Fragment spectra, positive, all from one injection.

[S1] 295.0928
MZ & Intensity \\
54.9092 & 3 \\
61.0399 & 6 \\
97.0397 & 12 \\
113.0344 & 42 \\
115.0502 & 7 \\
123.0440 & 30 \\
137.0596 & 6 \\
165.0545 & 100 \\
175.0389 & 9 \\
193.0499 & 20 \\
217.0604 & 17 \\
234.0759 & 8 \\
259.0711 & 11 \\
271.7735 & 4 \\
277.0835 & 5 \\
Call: Candidate ion formulas, none certain: C13H15N2O6+ (89% of fragment height). The first would be C13H14N2O6 as [M+H]+. Assuming C13H15N2O6+: peaks explained: 259.0711 C13H11N2O4+, 234.0759 C12H12NO4+, 217.0604 C11H9N2O3+, 193.0499 C10H9O4+, 175.0389 C10H7O3+, 165.0545 C9H9O3+, 137.0596 C8H9O2+, 123.0440 C7H7O2+, 115.0502 C4H7N2O2+, 113.0344 C4H5N2O2+, 97.0397 C4H5N2O+. Losses from the precursor: 2 H2O to 259.0711. Eluted at 145 s.

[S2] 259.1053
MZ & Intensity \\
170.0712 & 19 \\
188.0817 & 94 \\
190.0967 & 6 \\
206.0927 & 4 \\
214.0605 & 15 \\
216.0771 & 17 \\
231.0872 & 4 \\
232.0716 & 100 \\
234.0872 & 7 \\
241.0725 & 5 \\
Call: Ion formula C12H16N2NaO3+; adduct and structure open. Another ion of the same compound would help confirm this. Eluted at 146 s.

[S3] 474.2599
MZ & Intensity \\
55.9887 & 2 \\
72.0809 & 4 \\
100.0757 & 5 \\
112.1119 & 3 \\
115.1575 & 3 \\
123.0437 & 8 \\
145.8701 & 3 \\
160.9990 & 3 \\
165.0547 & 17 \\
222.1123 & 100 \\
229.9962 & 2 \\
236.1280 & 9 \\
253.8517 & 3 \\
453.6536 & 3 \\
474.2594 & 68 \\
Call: [M+H]+ of C25H35N3O6, probably Di-dihydrocaffeoyl spermidine, O=C(CCc1ccc(O)c(O)c1)NCCCCNCCCNC(=O)CCc1ccc(O)c(O)c1. Class: Phenols. Eluted at 146 s.
Peak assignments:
- 474.2594 C25H36N3O6+ (precursor)
- 236.1280 C13H18NO3+
- 222.1123 C12H16NO3+
- 165.0547 C9H9O3+
- 123.0437 C7H7O2+
- 100.0757 C5H10NO+
- 72.0809 C4H10N+
Ranked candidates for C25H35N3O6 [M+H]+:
- Di-dihydrocaffeoyl spermidine, O=C(CCc1ccc(O)c(O)c1)NCCCCNCCCNC(=O)CCc1ccc(O)c(O)c1, p=0.81
- NCCCCN(CCCNC(=O)CCc1ccc(O)c(O)c1)C(=O)CCc1ccc(O)c(O)c1, p=0.06
- NCCCNCCCCN(C(=O)CCc1ccc(O)c(O)c1)C(=O)CCc1ccc(O)c(O)c1, p=0.03
- NCCCN(CCCCNC(=O)CCc1ccc(O)c(O)c1)C(=O)CCc1ccc(O)c(O)c1, p=0.03
- not listed, p=0.07

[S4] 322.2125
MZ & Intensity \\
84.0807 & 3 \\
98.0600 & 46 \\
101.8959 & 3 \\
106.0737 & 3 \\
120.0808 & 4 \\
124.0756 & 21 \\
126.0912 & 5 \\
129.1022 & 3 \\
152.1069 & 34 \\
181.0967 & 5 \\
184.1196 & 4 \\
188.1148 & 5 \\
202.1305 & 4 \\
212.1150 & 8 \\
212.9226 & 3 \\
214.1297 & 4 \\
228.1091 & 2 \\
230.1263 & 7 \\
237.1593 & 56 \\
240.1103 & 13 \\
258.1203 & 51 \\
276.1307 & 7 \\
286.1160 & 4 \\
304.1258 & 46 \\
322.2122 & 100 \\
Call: Best ion formula, uncertain: C17H28N3O3+. A better scan would help confirm this. Eluted at 152 s.
Peak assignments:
- 322.2122 C17H28N3O3+ (precursor)
- 237.1593 C13H21N2O2+ (C4H7NO lost)
- 212.1150 C10H16N2O3+•
- 181.0967 C9H13N2O2+ (C8H15NO lost)
- 152.1069 C9H14NO+ (C8H14N2O2 lost)
- 129.1022 C6H13N2O+ (C11H15NO2 lost)
- 126.0912 C7H12NO+ (C10H16N2O2 lost)
- 124.0756 C7H10NO+ (C10H18N2O2 lost)
- 120.0808 C8H10N+
- 98.0600 C5H8NO+
- 84.0807 C5H10N+

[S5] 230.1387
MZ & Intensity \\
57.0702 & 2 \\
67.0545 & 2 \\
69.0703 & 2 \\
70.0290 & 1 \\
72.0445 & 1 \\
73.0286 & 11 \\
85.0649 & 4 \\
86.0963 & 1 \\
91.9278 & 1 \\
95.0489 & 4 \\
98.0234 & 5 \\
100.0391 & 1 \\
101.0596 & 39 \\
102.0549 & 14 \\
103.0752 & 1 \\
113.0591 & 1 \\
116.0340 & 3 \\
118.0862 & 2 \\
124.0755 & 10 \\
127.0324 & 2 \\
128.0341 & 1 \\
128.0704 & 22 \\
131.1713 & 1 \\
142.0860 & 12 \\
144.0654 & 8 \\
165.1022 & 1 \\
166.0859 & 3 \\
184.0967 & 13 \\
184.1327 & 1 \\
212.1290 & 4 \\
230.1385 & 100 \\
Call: Tentatively CCOC(=O)CCNC(=O)C(O)C(C)(C)CO (C11H21NO5, [M+H-H2O]+). Eluted at 153 s.
Peak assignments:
- 230.1385 C11H20NO4+ (precursor)
- 184.0967 C9H14NO3+ (C2H6O lost)
- 166.0859 C9H12NO2+ (C2H8O2 lost)
- 144.0654 C6H10NO3+ (C5H10O lost)
- 142.0860 C7H12NO2+ (C4H8O2 lost)
- 128.0704 C6H10NO2+ (C5H10O2 lost)
- 124.0755 C7H10NO+ (C4H10O3 lost)
- 118.0862 C5H12NO2+ (C6H8O2 lost)
- 116.0340 C4H6NO3+ (C7H14O lost)
- 102.0549 C4H8NO2+ (C7H12O2 lost)
- 101.0596 C5H9O2+ (C6H11NO2 lost)
- 98.0234 C4H4NO2+ (C7H16O2 lost)
- 95.0489 C6H7O+ (C5H13NO3 lost)
- 85.0649 C5H9O+ (C6H11NO3 lost)
- 73.0286 C3H5O2+ (C8H15NO2 lost)
- 69.0703 C5H9+ (C6H11NO4 lost)
- 67.0545 C5H7+ (C6H13NO4 lost)
- 57.0702 C4H9+ (C7H11NO4 lost)
Ranked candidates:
- CCOC(=O)CCNC(=O)C(O)C(C)(C)CO as [M+H-H2O]+, p=0.62
- 2,4-dihydroxy-3,3-dimethyl-N-(3-oxopent-4-enyl)butanamide, C=CC(=O)CCNC(=O)C(O)C(C)(C)CO as [M+H]+, p=0.03
- not listed, p=0.35

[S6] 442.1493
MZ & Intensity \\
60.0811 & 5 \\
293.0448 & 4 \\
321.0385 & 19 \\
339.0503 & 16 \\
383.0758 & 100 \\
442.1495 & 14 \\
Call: Candidate ion formulas, none certain: C23H24NO8+ (81% of fragment height). Assuming C23H24NO8+: assigned ions: 383.0758 C20H15O8+, 339.0503 C18H11O7+, 60.0811 C3H10N+. Losses from the precursor: C3H9N to 383.0758. Eluted at 153 s.

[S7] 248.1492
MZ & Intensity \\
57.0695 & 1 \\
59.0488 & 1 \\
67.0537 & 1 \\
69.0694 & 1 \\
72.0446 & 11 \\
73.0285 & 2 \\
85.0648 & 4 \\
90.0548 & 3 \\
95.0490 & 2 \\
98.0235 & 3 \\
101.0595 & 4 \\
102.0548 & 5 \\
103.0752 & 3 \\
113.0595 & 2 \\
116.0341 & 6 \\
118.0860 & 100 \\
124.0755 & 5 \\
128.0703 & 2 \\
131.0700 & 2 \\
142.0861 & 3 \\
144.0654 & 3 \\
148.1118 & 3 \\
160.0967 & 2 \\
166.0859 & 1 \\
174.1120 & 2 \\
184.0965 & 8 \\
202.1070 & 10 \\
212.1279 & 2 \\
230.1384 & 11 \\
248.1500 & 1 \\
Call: [M+H]+ of C11H21NO5, probably CCOC(=O)CCNC(=O)C(O)C(C)(C)CO. Class: Carboxylic acids and derivatives. Eluted at 154 s.
Peak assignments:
- 248.1500 C11H22NO5+ (precursor)
- 230.1384 C11H20NO4+ (H2O lost)
- 202.1070 C9H16NO4+ (C2H6O lost)
- 184.0965 C9H14NO3+ (C2H8O2 lost)
- 124.0755 C7H10NO+ (C4H12O4 lost)
- 118.0860 C5H12NO2+ (C6H10O3 lost)
- 116.0341 C4H6NO3+ (C7H16O2 lost)
- 102.0548 C4H8NO2+ (C7H14O3 lost)
- 85.0648 C5H9O+ (C6H13NO4 lost)
- 72.0446 C3H6NO+ (C8H16O4 lost)
Ranked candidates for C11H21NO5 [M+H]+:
- CCOC(=O)CCNC(=O)C(O)C(C)(C)CO, p=0.74
- not listed, p=0.26

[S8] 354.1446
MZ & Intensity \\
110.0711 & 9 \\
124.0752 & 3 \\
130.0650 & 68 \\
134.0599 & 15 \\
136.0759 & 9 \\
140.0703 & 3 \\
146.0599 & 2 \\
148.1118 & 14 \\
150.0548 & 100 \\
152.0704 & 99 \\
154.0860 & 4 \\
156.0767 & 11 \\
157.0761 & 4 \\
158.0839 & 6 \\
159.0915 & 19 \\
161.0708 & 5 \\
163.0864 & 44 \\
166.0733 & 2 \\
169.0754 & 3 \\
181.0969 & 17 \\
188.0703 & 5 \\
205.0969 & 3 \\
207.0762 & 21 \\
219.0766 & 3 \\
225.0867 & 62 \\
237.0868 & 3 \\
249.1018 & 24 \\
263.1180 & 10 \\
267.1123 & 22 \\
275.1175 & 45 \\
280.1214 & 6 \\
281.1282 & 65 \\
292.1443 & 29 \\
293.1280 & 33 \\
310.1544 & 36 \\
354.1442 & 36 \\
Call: Ion C19H20N3O4+, likely [M+H]+ of C19H19N3O4; structure open. Eluted at 154 s.
Peak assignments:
- 354.1442 C19H20N3O4+ (precursor)
- 310.1544 C18H20N3O2+ (CO2 lost)
- 293.1280 C18H17N2O2+ (CH3NO2 lost)
- 292.1443 C18H18N3O+ (CH2O3 lost)
- 281.1282 C17H17N2O2+ (C2H3NO2 lost)
- 275.1175 C18H15N2O+ (CH5NO3 lost)
- 267.1123 C16H15N2O2+ (C3H5NO2 lost)
- 263.1180 C17H15N2O+ (C2H5NO3 lost)
- 249.1018 C16H13N2O+ (C3H7NO3 lost)
- 225.0867 C10H13N2O4+ (C9H7N lost)
- 207.0762 C10H11N2O3+ (C9H9NO lost)
- 188.0703 C11H10NO2+ (C8H10N2O2 lost)
- 181.0969 C9H13N2O2+ (C10H7NO2 lost)
- 163.0864 C9H11N2O+ (C10H9NO3 lost)
- 161.0708 C9H9N2O+ (C10H11NO3 lost)
- 159.0915 C10H11N2+ (C9H9NO4 lost)
- 156.0767 C6H10N3O2+ (C13H10O2 lost)
- 154.0860 C8H12NO2+
- 152.0704 C8H10NO2+
- 150.0548 C8H8NO2+
- 148.1118 C10H14N+
- 136.0759 C8H10NO+
- 134.0599 C8H8NO+
- 130.0650 C9H8N+
- 110.0711 C5H8N3+
Ranked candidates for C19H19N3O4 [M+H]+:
- Cc1ncc(CO)c(C2NC(C(=O)O)Cc3c2[nH]c2ccccc32)c1O, p=0.46
- Cc1ncc(CO)c(C=NC(Cc2c[nH]c3ccccc23)C(=O)O)c1O, p=0.09
- O=C(O)C1=CC(=CC=NC(Cc2c[nH]c3ccccc23)C(=O)O)CCN1, p=0.03
- not listed, p=0.42

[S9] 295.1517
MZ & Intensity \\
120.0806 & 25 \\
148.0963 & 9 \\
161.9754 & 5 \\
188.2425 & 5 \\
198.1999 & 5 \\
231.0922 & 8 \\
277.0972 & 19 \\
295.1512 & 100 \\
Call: By mass alone: 148.0963 C6H14NO3+, 120.0806 C8H10N+. Eluted at 157 s.

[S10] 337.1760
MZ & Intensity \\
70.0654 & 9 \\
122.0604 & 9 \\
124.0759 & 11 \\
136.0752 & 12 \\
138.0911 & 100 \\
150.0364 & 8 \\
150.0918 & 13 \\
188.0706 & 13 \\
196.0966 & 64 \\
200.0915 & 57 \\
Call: Ion C17H25N2O5+, likely [M+H]+ of C17H24N2O5; structure open. A better scan would help confirm this. Eluted at 159 s.
Peak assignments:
- 200.0915 C9H14NO4+ (C8H11NO lost)
- 196.0966 C10H14NO3+ (C7H11NO2 lost)
- 188.0706 C11H10NO2+ (C6H15NO3 lost)
- 150.0918 C9H12NO+ (C8H13NO4 lost)
- 138.0911 C8H12NO+ (C9H13NO4 lost)
- 136.0752 C8H10NO+
- 124.0759 C7H10NO+
- 122.0604 C7H8NO+
- 70.0654 C4H8N+
Ranked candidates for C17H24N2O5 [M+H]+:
- CC(=O)NC(CCCCNC(=O)CCc1ccc(O)cc1)C(=O)O (in silico), p=0.09
- CC(=O)NC(CCCCNC(Cc1ccccc1)C(=O)O)C(=O)O, p=0.06
- not listed, p=0.85

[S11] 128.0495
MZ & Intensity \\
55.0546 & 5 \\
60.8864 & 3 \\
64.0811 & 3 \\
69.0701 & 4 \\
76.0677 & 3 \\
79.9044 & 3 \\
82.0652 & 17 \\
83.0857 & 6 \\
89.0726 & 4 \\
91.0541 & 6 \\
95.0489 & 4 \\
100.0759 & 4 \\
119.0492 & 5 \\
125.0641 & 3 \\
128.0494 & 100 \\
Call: Best ion formula, uncertain: C9H6N+. Another ion of the same compound would help confirm this. Eluted at 160 s.

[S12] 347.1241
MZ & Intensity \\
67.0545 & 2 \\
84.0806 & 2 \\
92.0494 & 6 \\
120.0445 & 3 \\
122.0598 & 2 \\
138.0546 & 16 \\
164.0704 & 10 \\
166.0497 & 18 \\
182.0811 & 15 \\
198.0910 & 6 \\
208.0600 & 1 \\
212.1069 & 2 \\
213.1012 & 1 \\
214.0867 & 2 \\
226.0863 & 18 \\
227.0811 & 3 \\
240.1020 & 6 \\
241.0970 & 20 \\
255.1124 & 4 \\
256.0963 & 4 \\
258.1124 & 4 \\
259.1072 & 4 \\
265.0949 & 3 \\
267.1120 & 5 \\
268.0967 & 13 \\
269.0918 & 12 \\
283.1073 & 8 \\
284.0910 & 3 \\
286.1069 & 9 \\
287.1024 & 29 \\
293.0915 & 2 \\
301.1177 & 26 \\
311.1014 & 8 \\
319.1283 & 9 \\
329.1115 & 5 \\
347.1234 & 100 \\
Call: Ion C17H19N2O6+, likely [M+H]+ of C17H18N2O6; structure open. Eluted at 162 s.
Peak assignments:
- 347.1234 C17H19N2O6+ (precursor)
- 319.1283 C16H19N2O5+ (CO lost)
- 311.1014 C17H15N2O4+ (2 H2O lost)
- 301.1177 C16H17N2O4+ (CH2O2 lost)
- 293.0915 C17H13N2O3+ (3 H2O lost)
- 287.1024 C15H15N2O4+ (C2H4O2 lost)
- 286.1069 C16H16NO4+ (CH3NO2 lost)
- 284.0910 C16H14NO4+ (CH5NO2 lost)
- 283.1073 C16H15N2O3+ (CH2O2 + H2O lost)
- 269.0918 C15H13N2O3+ (C2H6O3 lost)
- 268.0967 C16H14NO3+ (CH5NO3 lost)
- 267.1120 C16H15N2O2+ (CH4O4 lost)
- 259.1072 C14H15N2O3+ (C3H4O3 lost)
- 258.1124 C15H16NO3+ (C2H3NO3 lost)
- 256.0963 C15H14NO3+ (C2H5NO3 lost)
- 255.1124 C15H15N2O2+ (C2H4O4 lost)
- 241.0970 C14H13N2O2+ (C3H6O4 lost)
- 240.1020 C15H14NO2+ (C2H5NO4 lost)
- 227.0811 C13H11N2O2+ (C4H8O4 lost)
- 226.0863 C14H12NO2+ (C3H7NO4 lost)
- 214.0867 C13H12NO2+ (C4H7NO4 lost)
- 213.1012 C13H13N2O+ (C4H6O5 lost)
- 212.1069 C14H14NO+ (C3H5NO5 lost)
- 208.0600 C10H10NO4+ (C7H9NO2 lost)
- 198.0910 C13H12NO+ (C4H7NO5 lost)
- 182.0811 C9H12NO3+ (C8H7NO3 lost)
- 166.0497 C8H8NO3+ (C9H11NO3 lost)
- 164.0704 C9H10NO2+ (C8H9NO4 lost)
- 138.0546 C7H8NO2+
- 122.0598 C7H8NO+
- 120.0445 C7H6NO+
- 92.0494 C6H6N+
- 84.0806 C5H10N+
- 67.0545 C5H7+

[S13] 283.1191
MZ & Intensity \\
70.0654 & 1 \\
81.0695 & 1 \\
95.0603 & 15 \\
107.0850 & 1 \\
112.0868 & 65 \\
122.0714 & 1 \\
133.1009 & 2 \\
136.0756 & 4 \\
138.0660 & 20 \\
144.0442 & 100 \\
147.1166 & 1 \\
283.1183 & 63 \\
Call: Best ion formula, uncertain: C15H15N4O2+. Eluted at 162 s.
Peak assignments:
- 283.1183 C15H15N4O2+ (precursor)
- 144.0442 C9H6NO+ (C6H9N3O lost)
- 138.0660 C6H8N3O+ (C9H7NO lost)
- 136.0756 C8H10NO+ (C7H5N3O lost)
- 112.0868 C5H10N3+ (C10H5NO2 lost)
- 95.0603 C5H7N2+ (C10H8N2O2 lost)
Ranked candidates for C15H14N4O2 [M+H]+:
- O=C(NCCc1c[nH]cn1)c1c[nH]c(=O)c2ccccc12, p=0.17
- O=C(NCCc1c[nH]cn1)c1cnc2ccccc2c1O, p=0.04
- Cc1cc(NC(=O)c2cc(=O)[nH]c3ccccc23)n(C)n1, p=0.04
- not listed, p=0.75

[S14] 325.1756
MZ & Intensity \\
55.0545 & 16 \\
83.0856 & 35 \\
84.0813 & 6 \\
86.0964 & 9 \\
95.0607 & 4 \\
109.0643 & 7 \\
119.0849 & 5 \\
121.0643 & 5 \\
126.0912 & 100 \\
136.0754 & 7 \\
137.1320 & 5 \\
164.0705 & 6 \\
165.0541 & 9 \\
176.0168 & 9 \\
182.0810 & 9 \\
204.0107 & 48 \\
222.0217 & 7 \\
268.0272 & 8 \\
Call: Best ion formula, uncertain: C16H25N2O5+. Another ion of the same compound would help confirm this. Eluted at 175 s.
Peak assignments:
- 182.0810 C9H12NO3+ (C7H13NO2 lost)
- 165.0541 C9H9O3+ (C7H16N2O2 lost)
- 164.0705 C9H10NO2+ (C7H15NO3 lost)
- 137.1320 C10H17+ (C6H8N2O5 lost)
- 136.0754 C8H10NO+ (C8H15NO4 lost)
- 126.0912 C7H12NO+ (C9H13NO4 lost)
- 121.0643 C8H9O+
- 119.0849 C9H11+
- 109.0643 C7H9O+
- 95.0607 C5H7N2+
- 86.0964 C5H12N+
- 84.0813 C5H10N+
- 83.0856 C6H11+
- 55.0545 C4H7+

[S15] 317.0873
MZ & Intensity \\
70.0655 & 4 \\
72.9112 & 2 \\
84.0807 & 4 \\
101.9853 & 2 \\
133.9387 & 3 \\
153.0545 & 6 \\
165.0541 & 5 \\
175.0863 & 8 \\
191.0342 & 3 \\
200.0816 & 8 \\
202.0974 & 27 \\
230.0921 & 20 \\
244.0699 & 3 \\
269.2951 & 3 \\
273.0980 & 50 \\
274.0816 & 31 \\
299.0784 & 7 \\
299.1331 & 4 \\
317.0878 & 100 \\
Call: Ion C14H13N4O5+, likely [M+H]+ of C14H12N4O5; structure open. Eluted at 175 s.
Peak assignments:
- 317.0878 C14H13N4O5+ (precursor)
- 274.0816 C13H12N3O4+ (HNCO lost)
- 273.0980 C13H13N4O3+ (CO2 lost)
- 230.0921 C12H12N3O2+ (C2HNO3 lost)
- 202.0974 C11H12N3O+ (C3HNO4 lost)
- 200.0816 C11H10N3O+ (C3H3NO4 lost)
- 175.0863 C10H11N2O+ (C4H2N2O4 lost)
- 165.0541 C9H9O3+ (C5H4N4O2 lost)
- 153.0545 C8H9O3+ (C6H4N4O2 lost)
- 70.0655 C4H8N+

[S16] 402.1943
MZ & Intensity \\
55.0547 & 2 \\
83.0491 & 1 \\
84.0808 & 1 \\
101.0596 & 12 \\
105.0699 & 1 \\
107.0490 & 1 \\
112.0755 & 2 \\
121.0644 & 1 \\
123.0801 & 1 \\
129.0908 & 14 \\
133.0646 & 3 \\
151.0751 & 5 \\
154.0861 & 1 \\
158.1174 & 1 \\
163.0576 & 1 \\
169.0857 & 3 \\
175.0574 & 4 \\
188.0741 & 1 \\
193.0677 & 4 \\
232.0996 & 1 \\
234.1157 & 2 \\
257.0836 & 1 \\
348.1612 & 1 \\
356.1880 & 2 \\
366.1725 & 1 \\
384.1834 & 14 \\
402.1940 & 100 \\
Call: Ion C19H32NO6S+, likely [M+H]+ of C19H31NO6S; structure open. Eluted at 180 s.
Peak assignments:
- 402.1940 C19H32NO6S+ (precursor)
- 384.1834 C19H30NO5S+ (H2O lost)
- 366.1725 C19H28NO4S+ (2 H2O lost)
- 356.1880 C18H30NO4S+ (CH2O2 lost)
- 234.1157 C10H20NO3S+ (C9H12O3 lost)
- 193.0677 C11H13OS+
- 188.0741 C8H14NO2S+
- 175.0574 C11H11S+
- 169.0857 C9H13O3+
- 163.0576 C10H11S+
- 158.1174 C8H16NO2+
- 154.0861 C8H12NO2+
- 151.0751 C9H11O2+
- 133.0646 C9H9O+
- 129.0908 C7H13O2+
- 123.0801 C8H11O+
- 112.0755 C6H10NO+
- 105.0699 C8H9+
- 101.0596 C5H9O2+
- 84.0808 C5H10N+
- 83.0491 C5H7O+
- 55.0547 C4H7+

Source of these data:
Source given for the study: environmental samples
Instrument: Q Exactive
Study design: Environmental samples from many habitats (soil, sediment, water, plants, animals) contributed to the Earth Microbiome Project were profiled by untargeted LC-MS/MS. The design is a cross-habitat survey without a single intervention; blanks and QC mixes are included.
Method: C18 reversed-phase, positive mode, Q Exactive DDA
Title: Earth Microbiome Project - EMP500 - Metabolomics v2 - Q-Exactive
